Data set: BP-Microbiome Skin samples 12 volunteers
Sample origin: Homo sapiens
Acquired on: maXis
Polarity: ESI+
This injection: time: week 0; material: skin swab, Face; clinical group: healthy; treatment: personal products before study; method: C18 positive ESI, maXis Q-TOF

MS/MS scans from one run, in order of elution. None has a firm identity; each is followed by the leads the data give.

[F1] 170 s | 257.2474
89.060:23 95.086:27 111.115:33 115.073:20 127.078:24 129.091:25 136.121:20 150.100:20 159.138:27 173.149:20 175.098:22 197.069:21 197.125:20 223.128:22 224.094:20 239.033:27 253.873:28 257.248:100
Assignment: Tentative composition C16H33O2+. Some main peaks are unassigned, so the spectrum may be mixed.

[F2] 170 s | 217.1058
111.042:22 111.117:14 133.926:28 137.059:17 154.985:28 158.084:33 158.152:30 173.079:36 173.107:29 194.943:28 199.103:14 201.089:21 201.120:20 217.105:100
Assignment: The ion is C10H17O5+. This scan alone may not settle the call. Some main peaks are unassigned, so the spectrum may be mixed.

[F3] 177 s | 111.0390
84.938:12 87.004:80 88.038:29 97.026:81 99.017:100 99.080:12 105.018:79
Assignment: No annotation.

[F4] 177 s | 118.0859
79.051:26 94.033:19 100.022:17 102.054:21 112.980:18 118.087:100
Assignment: Tentative composition C5H12NO2+. This scan alone may not settle the call.

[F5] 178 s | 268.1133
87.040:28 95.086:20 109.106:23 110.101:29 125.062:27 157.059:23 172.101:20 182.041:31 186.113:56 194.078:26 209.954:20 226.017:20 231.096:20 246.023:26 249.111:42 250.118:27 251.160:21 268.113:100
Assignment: Fragments with one fitting formula: 95.086 C7H11+.

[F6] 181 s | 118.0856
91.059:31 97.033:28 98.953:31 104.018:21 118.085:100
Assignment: Tentative composition C5H12NO2+. This scan alone may not settle the call.

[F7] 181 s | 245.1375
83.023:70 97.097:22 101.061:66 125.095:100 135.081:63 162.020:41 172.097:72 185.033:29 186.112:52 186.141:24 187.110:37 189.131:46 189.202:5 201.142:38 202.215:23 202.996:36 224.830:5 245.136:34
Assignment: Tentative composition C12H21O5+. This scan alone may not settle the call. Some main peaks are unassigned, so the spectrum may be mixed.

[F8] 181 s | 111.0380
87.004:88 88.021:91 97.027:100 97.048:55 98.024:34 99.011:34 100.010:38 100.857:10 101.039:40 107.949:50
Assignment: Unassigned.

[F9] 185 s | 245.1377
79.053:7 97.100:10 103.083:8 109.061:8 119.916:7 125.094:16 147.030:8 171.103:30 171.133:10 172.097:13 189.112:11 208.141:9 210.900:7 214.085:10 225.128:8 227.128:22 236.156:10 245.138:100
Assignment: The ion is C12H21O5+. This scan alone may not settle the call.

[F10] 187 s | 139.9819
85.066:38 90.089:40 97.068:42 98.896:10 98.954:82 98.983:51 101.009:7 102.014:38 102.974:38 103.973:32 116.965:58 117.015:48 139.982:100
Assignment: Likely inorganic or metal-containing ion. This scan alone may not settle the call.

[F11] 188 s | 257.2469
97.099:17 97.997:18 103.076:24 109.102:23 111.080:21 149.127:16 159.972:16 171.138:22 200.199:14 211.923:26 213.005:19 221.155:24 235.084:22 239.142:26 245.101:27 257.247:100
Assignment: Tentative composition C16H33O2+. This scan alone may not settle the call.

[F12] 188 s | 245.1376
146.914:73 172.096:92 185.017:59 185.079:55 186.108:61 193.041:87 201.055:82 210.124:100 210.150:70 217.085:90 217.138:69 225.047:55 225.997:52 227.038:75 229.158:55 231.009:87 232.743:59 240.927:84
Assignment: Tentative composition C12H21O5+. This scan alone may not settle the call. Some main peaks are unassigned, so the spectrum may be mixed.

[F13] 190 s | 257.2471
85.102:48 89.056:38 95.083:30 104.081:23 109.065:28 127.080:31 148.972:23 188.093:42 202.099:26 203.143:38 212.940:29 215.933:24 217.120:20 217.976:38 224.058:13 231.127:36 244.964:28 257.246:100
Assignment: Tentative composition C16H33O2+. Some main peaks are unassigned, so the spectrum may be mixed.

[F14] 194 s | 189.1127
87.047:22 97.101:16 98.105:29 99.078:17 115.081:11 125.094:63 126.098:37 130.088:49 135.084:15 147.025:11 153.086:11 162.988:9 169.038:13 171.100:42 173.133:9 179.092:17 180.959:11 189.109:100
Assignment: Fragments with one fitting formula: 97.101 C7H13+.

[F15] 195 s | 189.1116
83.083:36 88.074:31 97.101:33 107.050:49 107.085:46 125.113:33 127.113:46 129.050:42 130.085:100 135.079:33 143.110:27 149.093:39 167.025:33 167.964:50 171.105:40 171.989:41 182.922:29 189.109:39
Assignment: C9H17O4+; most likely C9H16O4 as [M+H]+. No structure assigned. Some main peaks are unassigned, so the spectrum may be mixed.

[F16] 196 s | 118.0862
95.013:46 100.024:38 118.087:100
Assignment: Tentative composition C5H12NO2+. This scan alone may not settle the call.

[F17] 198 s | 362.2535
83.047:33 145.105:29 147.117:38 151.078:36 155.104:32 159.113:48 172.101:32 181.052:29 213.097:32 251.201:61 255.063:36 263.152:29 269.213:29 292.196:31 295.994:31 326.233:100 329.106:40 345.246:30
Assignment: Tentative composition C18H36NO6+. This scan alone may not settle the call. Some main peaks are unassigned, so the spectrum may be mixed.

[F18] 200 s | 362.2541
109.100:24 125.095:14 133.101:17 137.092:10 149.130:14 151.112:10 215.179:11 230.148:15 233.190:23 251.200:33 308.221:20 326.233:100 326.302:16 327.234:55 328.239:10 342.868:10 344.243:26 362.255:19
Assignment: Tentative composition C18H36NO6+.
Peak formulas, by exact mass: 125.095: C8H13O+ | 133.101: C10H13+ | 151.112: C10H15O+ | 215.179: C16H23+ | 233.190: C16H25O+ | 251.200: C16H27O2+ | 308.221: C18H30NO3+ | 326.233: C18H32NO4+ | 344.243: C18H34NO5+ | 362.255: C18H36NO6+ precursor

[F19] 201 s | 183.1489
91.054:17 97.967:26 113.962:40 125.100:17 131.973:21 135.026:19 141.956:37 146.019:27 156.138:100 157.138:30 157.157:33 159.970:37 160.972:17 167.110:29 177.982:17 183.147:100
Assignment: C10H19N2O+; most likely C10H18N2O as [M+H]+. No structure assigned. Some main peaks are unassigned, so the spectrum may be mixed.

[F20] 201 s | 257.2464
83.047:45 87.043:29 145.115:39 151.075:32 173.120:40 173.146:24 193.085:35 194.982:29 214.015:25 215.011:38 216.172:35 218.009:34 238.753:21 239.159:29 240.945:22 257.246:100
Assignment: Tentative composition C16H33O2+. This scan alone may not settle the call. Some main peaks are unassigned, so the spectrum may be mixed.

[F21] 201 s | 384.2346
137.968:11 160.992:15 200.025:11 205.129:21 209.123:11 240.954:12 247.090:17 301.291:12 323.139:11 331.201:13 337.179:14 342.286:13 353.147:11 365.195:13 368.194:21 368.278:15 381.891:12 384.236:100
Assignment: Tentative composition C18H35NNaO6+. This ion alone may not settle the call. Some main peaks are unassigned, so the spectrum may be mixed.

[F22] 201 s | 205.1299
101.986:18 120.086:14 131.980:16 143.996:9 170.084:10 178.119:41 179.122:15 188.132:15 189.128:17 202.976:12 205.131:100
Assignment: Tentative composition C10H18N2NaO+. This scan alone may not settle the call.

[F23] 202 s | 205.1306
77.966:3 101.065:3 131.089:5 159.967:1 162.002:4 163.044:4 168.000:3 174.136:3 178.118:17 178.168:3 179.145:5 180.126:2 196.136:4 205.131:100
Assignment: Tentative composition C10H18N2NaO+. This scan alone may not settle the call.

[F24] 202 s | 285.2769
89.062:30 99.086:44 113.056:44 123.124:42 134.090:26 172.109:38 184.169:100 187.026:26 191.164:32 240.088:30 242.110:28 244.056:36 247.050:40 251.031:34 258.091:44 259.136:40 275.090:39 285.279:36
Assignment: Tentative composition C18H37O2+. This scan alone may not settle the call. Some main peaks are unassigned, so the spectrum may be mixed.

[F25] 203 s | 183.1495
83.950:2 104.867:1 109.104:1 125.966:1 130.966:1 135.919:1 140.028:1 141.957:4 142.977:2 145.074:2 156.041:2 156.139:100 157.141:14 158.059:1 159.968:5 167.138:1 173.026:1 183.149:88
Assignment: C10H19N2O+; most likely C10H18N2O as [M+H]+. No structure assigned. This scan alone may not settle the call.
Peak formulas, by exact mass: 156.139: C9H18NO+ | 183.149: C10H19N2O+ precursor
